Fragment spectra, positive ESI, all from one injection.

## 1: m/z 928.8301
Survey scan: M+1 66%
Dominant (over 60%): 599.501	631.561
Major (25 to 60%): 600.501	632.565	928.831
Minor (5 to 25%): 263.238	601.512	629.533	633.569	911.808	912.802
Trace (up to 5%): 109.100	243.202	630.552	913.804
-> The ion is C59H110NO6+. Retention time: 9.6 min. Energy setting: 20.

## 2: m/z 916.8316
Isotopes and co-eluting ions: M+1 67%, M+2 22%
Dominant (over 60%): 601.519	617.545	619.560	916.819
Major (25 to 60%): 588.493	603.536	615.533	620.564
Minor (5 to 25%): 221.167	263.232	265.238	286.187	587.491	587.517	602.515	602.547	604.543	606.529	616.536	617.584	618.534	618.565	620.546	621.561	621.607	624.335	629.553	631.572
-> The ion is C58H110NO6+. Retention time: 9.6 min. Energy setting: 20.

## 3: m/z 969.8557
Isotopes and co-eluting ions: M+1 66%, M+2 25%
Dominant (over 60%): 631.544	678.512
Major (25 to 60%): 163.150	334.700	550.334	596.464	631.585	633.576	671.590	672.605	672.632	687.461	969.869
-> The ion is C61H113N2O6+. This ion alone may not settle the call. Retention time: 9.5 min. Energy setting: 20.

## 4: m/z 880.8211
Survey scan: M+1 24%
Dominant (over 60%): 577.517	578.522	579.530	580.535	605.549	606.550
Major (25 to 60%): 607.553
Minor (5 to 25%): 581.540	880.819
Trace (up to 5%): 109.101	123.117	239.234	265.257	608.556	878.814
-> The ion is C55H108NO6+. The selected precursor is its M+2 isotope peak. Retention time: 9.6 min. Energy setting: 20.

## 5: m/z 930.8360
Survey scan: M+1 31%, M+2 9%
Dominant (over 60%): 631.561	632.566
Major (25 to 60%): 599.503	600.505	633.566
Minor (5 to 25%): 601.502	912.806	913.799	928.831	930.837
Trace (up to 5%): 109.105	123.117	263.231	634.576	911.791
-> The ion is C59H110NO6+. The selected precursor is its M+2 isotope peak. Retention time: 9.5 min. Energy setting: 20.

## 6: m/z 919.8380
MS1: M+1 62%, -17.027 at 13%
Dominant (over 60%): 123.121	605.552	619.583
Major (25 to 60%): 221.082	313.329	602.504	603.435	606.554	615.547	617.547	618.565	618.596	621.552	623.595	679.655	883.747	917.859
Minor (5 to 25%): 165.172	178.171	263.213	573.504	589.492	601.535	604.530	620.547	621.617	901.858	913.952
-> The ion is C57H111N2O6+. This ion alone may not settle the call. Retention time: 9.6 min. Energy setting: 20.

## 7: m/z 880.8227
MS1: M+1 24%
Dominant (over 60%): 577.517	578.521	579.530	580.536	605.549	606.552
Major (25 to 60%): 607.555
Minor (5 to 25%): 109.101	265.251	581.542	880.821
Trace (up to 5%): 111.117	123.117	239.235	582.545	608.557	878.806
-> The ion is C55H108NO6+. The selected precursor is its M+2 isotope peak. Retention time: 9.6 min. Energy setting: 20.

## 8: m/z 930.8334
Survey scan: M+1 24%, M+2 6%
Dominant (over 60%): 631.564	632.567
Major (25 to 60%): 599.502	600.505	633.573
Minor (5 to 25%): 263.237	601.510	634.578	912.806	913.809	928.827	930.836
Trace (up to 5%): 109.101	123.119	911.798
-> The ion is C59H110NO6+. The selected precursor is its M+2 isotope peak. Retention time: 9.5 min. Energy setting: 20.

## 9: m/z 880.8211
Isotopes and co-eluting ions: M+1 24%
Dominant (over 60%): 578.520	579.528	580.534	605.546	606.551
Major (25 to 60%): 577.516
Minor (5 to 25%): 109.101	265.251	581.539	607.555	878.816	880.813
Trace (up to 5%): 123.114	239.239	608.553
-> The ion is C55H108NO6+. The selected precursor is its M+2 isotope peak. Retention time: 9.6 min. Energy setting: 20.

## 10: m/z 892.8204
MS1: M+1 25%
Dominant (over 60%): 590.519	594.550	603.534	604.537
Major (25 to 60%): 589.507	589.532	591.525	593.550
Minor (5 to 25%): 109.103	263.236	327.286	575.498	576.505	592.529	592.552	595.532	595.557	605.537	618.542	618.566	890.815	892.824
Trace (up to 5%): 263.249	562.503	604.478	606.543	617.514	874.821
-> The ion is C56H108NO6+. The selected precursor is its M+2 isotope peak. Retention time: 9.5 min. Energy setting: 20.

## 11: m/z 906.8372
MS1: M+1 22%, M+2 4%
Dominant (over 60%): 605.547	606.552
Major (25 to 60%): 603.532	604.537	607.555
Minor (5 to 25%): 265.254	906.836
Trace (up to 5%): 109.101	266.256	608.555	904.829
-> The ion is C57H110NO6+. The selected precursor is its M+2 isotope peak. Retention time: 9.6 min. Energy setting: 20.

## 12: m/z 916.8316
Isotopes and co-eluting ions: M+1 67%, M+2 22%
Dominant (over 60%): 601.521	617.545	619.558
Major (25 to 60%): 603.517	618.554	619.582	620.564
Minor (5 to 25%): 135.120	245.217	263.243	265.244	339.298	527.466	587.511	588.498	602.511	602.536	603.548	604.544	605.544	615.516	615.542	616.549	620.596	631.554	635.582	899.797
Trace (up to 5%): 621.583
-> The ion is C58H110NO6+. Retention time: 9.6 min. Energy setting: 20.

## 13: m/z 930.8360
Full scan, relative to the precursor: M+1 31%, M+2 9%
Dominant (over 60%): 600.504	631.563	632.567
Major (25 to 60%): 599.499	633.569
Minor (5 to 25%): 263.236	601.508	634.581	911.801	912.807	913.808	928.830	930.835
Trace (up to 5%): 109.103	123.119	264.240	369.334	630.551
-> The ion is C59H110NO6+. The selected precursor is its M+2 isotope peak. Retention time: 9.5 min. Energy setting: 20.

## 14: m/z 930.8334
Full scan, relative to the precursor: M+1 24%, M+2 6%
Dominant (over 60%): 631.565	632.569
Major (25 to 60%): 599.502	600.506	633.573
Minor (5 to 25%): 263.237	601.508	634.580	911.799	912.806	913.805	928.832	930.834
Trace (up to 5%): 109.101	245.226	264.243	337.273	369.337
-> The ion is C59H110NO6+. The selected precursor is its M+2 isotope peak. Retention time: 9.5 min. Energy setting: 20.

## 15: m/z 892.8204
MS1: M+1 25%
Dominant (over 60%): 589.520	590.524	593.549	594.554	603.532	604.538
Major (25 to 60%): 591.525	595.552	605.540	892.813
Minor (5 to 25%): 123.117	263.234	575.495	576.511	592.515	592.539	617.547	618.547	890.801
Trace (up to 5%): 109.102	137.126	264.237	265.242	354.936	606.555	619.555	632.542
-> The ion is C56H108NO6+. The selected precursor is its M+2 isotope peak. Retention time: 9.5 min. Energy setting: 20.

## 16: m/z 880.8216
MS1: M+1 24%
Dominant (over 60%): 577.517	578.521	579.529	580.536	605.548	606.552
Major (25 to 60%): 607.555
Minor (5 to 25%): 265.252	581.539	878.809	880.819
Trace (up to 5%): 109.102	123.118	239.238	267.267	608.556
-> The ion is C55H108NO6+. The selected precursor is its M+2 isotope peak. Retention time: 9.6 min. Energy setting: 20.

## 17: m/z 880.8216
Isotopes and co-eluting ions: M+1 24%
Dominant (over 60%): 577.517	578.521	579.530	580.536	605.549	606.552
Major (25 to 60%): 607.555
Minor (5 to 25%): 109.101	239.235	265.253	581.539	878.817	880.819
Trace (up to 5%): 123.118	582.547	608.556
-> The ion is C55H108NO6+. The selected precursor is its M+2 isotope peak. Retention time: 9.6 min. Energy setting: 20.

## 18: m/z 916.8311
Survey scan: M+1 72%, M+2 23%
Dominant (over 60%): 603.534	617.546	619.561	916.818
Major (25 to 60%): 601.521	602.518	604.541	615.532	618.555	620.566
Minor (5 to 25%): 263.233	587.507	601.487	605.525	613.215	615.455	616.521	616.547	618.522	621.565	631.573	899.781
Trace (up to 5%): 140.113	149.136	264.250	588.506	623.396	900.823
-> The ion is C58H110NO6+. Class: Glycerolipids. Retention time: 9.6 min. Energy setting: 20.

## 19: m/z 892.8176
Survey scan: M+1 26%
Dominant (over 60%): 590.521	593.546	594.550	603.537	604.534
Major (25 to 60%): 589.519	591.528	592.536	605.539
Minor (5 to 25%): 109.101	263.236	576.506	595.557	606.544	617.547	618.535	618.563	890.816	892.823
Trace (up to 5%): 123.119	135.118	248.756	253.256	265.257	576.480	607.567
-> The ion is C56H108NO6+. Class: Glycerolipids. The selected precursor is its M+2 isotope peak. Retention time: 9.5 min. Energy setting: 20.

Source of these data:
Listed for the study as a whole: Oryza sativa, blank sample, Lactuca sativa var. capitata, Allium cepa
Mass spectrometer: Waters Xevo G2 Q-Tof
Sample: tissue: seed; organism: Cucurbita maxima
Dataset: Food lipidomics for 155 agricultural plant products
